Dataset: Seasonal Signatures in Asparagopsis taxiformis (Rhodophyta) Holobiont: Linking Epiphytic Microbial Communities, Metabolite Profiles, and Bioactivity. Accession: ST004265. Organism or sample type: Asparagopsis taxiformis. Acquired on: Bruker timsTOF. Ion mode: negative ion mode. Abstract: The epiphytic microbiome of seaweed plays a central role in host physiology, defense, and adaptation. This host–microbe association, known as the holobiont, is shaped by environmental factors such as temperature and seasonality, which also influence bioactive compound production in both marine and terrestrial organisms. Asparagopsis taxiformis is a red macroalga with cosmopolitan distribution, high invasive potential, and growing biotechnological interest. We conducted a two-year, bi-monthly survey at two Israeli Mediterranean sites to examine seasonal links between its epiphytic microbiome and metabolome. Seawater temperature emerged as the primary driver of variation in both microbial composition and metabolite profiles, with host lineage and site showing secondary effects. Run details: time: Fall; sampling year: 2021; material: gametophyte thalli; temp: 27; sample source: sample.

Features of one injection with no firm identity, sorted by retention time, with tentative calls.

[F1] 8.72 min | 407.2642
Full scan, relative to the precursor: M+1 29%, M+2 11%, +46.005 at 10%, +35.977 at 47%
389.2558;1000 C20H37O7- loss of H2O,390.2552;245,391.2449;112,407.2650;234 C20H39O8- precursor
Annotation?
Tentative composition C20H39O8-. A better scan would help confirm this.

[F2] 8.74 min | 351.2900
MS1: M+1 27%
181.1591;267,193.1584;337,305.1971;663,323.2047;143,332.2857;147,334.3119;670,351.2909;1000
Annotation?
Tentative composition C22H39O3-. A better scan would help confirm this. Much of the strong signal is not assigned to this ion.

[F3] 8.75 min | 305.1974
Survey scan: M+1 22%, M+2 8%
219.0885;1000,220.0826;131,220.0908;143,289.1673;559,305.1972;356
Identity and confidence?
Tentative composition C15H29O6-. A better scan would help confirm this.

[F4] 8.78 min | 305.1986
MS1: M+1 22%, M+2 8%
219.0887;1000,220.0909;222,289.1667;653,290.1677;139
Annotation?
Tentative composition C15H29O6-. A better scan would help confirm this.

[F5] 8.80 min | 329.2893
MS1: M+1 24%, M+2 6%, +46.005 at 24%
268.2406;35,311.2793;93 C20H39S- loss of H2O,313.2487;57,313.2580;80 C19H37OS- loss of CH4,329.2881;1000 C20H41OS- precursor
Annotation?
Tentative composition C20H41OS-. A better scan would help confirm this.

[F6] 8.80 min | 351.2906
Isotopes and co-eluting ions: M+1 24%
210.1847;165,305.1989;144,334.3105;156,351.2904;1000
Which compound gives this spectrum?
Tentative composition C22H39O3-. A better scan would help confirm this.

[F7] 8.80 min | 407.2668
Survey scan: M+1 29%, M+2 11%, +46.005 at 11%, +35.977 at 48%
389.2554;1000 C20H37O7- loss of H2O,389.2884;93,390.2558;237,391.2632;58,407.2635;262 C20H39O8- precursor
What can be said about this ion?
Tentative composition C20H39O8-. A better scan would help confirm this.

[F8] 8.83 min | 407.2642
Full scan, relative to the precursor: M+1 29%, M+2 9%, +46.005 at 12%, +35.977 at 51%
389.2533;1000 C20H37O7- loss of H2O,390.2569;221,391.2509;81,407.2658;331 C20H39O8- precursor
Which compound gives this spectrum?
Tentative composition C20H39O8-. A better scan would help confirm this.

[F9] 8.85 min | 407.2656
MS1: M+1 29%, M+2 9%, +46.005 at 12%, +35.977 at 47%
297.2444;64 C18H33O3-,389.2544;1000 C20H37O7- loss of H2O,390.2574;393,407.2644;421 C20H39O8- precursor
Annotation?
Tentative composition C20H39O8-. A better scan would help confirm this.

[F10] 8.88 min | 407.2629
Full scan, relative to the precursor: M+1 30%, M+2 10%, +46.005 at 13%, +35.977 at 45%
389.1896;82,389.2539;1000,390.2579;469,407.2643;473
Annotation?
Tentative composition C24H39O3S-.

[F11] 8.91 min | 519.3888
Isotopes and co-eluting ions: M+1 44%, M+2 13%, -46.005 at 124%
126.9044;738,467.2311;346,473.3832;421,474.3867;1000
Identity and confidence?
Tentative composition C28H55O8-. Much of the strong signal is not assigned to this ion.

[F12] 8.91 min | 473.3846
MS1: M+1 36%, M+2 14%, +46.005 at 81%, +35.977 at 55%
219.0867;242 C9H15O6-,387.2740;137 C21H39O6- loss of C6H14,457.3508;150,473.3861;1000 C27H53O6- precursor
Best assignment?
Tentative composition C27H53O6-. This ion alone may not settle the call.

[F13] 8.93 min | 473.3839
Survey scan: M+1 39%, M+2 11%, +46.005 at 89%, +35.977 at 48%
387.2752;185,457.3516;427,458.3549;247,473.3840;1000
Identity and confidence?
Tentative composition C27H53O6-. A better scan would help confirm this.

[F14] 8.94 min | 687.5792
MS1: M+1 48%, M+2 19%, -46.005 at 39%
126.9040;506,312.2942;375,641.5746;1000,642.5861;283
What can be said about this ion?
Tentative composition C40H79O8-. A better scan would help confirm this.

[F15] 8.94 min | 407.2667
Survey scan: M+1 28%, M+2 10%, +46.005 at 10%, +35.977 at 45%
255.2307;124,389.2547;1000 C20H37O7- loss of H2O,390.2581;427,391.2582;73,407.2635;507 C20H39O8- precursor
What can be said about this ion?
Tentative composition C20H39O8-. A better scan would help confirm this.

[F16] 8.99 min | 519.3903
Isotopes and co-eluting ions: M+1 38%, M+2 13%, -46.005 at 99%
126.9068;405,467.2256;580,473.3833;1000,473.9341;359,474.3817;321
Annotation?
Tentative composition C28H55O8-. Much of the strong signal is not assigned to this ion.
